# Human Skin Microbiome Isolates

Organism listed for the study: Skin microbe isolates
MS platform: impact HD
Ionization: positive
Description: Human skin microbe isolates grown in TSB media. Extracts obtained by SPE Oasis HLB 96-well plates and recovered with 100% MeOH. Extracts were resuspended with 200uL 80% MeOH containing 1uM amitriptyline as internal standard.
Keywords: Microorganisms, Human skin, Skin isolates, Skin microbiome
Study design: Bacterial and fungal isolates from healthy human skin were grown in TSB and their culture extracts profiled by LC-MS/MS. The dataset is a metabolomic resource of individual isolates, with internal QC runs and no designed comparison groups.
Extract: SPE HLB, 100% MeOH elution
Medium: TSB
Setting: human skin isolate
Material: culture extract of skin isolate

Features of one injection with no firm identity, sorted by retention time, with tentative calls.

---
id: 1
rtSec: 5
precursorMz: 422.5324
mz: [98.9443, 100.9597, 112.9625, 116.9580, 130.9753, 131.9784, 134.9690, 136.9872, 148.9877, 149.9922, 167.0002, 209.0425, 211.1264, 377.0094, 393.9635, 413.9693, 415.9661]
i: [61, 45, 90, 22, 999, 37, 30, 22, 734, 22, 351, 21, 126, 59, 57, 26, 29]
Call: Reads as inorganic or metal-containing ion. Estimated probability 0.80.

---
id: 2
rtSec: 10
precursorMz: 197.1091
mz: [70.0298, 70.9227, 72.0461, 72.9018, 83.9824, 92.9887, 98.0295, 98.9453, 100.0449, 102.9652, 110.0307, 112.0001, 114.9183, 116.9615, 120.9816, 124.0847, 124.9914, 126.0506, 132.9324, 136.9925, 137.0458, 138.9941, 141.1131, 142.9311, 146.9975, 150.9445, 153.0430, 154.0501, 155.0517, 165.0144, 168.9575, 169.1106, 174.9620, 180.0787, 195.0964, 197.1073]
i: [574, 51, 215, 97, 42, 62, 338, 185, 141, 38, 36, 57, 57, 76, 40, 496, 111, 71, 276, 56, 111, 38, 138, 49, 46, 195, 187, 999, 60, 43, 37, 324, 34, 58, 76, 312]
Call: No confident formula. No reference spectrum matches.

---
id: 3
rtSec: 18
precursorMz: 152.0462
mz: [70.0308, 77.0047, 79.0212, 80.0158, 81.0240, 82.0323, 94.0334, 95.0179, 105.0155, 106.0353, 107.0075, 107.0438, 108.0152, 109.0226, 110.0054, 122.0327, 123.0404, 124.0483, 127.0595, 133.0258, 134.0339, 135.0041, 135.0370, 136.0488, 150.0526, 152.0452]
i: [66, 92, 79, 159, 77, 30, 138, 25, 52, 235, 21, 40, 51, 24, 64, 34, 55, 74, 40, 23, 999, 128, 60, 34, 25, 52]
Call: Tentative composition C6H6N3O2+. This scan alone may not settle the call.

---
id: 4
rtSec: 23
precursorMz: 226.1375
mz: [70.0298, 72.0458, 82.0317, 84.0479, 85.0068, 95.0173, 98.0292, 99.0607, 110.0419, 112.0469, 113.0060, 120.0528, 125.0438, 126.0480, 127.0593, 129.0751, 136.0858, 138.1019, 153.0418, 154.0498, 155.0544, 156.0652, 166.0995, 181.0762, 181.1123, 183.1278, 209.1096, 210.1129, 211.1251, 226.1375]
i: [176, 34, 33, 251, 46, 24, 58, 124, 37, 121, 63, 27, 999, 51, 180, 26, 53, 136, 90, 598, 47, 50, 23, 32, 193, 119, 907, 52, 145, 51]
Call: Losses from the precursor: NH3 to 209.1096. No confident formula. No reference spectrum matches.

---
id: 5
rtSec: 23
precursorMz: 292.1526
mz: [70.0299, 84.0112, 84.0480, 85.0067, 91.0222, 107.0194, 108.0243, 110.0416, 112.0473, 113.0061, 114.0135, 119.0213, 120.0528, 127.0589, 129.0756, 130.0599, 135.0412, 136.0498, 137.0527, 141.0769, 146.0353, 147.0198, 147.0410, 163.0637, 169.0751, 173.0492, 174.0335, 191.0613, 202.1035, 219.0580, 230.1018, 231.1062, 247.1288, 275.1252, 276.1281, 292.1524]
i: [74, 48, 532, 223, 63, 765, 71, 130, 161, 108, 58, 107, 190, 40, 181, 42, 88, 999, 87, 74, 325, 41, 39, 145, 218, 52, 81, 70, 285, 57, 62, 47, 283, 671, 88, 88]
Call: Losses from the precursor: NH3 to 275.1252. Low-mass fragments fit 141.0769 C5H9N4O+. No confident formula. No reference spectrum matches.

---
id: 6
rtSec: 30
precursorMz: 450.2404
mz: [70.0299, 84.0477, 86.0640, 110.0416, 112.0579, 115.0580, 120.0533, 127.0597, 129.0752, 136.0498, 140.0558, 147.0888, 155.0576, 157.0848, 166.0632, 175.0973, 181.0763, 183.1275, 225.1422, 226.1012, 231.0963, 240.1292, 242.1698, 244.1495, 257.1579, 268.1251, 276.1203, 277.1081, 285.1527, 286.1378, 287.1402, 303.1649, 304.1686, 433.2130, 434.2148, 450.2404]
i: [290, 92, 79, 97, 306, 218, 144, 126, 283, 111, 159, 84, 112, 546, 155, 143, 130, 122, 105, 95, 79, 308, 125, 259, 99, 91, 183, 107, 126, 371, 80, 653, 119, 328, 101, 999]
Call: Losses from the precursor: NH3 to 433.2130. Tentative formulas, best first: C21H37N3NaO4S+ (76% of fragment height). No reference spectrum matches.

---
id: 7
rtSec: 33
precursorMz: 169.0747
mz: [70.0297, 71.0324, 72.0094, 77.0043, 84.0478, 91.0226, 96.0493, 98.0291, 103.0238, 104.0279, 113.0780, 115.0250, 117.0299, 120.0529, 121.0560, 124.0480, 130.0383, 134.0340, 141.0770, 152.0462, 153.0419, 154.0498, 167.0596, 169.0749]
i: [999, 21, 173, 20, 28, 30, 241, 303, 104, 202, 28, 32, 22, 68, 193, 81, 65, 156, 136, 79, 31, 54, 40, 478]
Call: Low-mass fragments fit 154.0498 C7H8NO3+. No confident formula. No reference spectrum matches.

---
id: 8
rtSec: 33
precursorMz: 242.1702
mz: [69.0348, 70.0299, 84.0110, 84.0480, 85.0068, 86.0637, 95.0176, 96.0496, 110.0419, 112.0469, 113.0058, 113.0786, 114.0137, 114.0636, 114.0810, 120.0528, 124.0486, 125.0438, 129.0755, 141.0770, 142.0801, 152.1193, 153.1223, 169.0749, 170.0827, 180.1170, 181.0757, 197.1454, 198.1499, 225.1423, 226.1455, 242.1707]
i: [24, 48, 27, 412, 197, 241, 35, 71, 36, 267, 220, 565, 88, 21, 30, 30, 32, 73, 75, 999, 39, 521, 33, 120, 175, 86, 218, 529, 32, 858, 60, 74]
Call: Losses from the precursor: NH3 to 225.1423. No confident formula. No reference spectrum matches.

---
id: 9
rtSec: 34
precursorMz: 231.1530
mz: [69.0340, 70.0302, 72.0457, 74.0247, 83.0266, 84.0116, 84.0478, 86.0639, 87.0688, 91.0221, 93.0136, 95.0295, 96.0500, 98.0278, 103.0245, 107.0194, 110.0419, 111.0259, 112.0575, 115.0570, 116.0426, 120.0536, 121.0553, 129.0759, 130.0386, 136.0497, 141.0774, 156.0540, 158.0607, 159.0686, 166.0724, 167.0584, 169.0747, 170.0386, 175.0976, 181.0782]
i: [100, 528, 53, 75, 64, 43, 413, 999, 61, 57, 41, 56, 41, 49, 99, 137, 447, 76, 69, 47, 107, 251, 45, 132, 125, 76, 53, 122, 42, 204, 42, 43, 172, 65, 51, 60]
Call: Low-mass fragments fit 69.0340 C4H5O+. No confident formula. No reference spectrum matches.

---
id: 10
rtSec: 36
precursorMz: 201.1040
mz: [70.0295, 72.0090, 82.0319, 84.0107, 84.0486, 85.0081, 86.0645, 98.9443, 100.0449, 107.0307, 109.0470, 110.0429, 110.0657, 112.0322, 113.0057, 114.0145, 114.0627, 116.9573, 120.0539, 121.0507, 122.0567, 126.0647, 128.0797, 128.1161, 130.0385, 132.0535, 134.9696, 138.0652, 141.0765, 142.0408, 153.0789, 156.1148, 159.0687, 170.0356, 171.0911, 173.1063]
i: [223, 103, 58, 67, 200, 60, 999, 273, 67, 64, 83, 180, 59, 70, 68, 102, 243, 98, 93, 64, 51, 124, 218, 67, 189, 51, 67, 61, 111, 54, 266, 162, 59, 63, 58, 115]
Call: No confident formula. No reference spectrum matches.

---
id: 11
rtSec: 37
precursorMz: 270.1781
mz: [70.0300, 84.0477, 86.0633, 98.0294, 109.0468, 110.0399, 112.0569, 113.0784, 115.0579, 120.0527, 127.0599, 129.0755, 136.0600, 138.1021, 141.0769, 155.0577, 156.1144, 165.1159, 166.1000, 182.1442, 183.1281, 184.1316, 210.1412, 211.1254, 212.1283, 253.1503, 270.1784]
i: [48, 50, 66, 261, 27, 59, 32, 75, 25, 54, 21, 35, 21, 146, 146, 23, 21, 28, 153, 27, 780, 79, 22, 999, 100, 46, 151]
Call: No confident formula. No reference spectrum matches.

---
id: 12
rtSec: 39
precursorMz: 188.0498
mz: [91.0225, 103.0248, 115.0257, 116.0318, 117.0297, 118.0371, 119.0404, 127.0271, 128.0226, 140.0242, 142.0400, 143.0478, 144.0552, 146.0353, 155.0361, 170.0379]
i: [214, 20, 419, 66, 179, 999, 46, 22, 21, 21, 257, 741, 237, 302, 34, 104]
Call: Losses from the precursor: H2O to 170.0379. No confident formula. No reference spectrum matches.

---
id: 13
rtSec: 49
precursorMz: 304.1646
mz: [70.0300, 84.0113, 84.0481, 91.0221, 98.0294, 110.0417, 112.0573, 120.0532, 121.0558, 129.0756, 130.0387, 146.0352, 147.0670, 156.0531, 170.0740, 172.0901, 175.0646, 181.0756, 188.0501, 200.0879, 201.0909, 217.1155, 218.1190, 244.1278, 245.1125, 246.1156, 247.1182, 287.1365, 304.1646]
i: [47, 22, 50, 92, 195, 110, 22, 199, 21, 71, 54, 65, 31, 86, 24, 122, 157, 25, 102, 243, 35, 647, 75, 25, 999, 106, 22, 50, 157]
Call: Probably not a sample metabolite as such: magnesium adduct ion, MgC14H29O3Cl+. Estimated probability 0.91.

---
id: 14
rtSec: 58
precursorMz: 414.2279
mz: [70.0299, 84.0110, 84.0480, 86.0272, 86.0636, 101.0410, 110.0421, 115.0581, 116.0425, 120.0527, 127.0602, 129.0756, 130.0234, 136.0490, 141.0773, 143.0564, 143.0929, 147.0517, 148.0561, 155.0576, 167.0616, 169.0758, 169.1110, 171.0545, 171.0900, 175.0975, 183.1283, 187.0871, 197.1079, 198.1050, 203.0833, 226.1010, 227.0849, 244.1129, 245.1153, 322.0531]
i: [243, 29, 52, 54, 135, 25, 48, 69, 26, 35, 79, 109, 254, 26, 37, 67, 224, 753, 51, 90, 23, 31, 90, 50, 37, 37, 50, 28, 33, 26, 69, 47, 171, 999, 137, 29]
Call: Probably not a sample metabolite as such: magnesium adduct ion, MgC18H36N3O4S+. Estimated probability 0.63.

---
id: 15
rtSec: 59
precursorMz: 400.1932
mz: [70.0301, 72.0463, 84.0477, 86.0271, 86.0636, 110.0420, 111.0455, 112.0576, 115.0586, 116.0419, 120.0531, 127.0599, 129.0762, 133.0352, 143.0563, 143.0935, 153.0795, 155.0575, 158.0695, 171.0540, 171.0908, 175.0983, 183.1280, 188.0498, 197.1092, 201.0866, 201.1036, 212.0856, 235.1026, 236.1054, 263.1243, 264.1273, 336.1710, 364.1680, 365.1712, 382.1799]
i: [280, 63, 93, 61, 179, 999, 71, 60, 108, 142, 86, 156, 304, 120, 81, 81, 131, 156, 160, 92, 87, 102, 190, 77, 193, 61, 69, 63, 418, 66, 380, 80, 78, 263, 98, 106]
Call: No confident formula. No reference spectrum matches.

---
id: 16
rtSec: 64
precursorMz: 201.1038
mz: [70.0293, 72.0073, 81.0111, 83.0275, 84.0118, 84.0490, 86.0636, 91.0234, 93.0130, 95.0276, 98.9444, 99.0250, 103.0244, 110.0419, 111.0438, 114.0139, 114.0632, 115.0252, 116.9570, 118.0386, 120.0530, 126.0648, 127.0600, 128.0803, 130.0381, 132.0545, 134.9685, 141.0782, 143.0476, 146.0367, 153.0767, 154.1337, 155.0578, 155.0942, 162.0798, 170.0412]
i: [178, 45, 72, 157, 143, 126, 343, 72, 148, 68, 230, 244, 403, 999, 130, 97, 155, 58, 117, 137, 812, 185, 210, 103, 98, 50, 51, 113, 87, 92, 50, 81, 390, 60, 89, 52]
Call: Low-mass fragments fit 154.1337 C8H16N3+. No confident formula. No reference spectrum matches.
